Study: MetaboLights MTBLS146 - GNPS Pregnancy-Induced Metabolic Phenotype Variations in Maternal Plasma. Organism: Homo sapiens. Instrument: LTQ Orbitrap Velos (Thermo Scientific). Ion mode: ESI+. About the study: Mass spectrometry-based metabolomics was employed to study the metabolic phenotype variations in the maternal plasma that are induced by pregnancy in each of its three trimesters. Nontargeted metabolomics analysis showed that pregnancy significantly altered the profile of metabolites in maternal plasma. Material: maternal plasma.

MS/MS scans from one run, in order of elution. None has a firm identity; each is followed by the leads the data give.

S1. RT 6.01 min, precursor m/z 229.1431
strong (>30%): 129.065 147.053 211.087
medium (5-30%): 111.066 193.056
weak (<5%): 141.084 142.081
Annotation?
Tentative composition C12H21O4+. A better scan would help confirm this. Much of the strong signal is not assigned to this ion.

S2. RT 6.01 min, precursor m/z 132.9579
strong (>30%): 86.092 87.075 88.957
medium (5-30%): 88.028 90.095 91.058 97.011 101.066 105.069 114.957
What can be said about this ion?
Likely inorganic or metal-containing ion. A better scan would help confirm this.

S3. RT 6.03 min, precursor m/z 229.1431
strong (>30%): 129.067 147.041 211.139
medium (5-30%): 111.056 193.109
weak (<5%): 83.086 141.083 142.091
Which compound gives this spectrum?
Tentative composition C12H21O4+. A better scan would help confirm this. Much of the strong signal is not assigned to this ion.
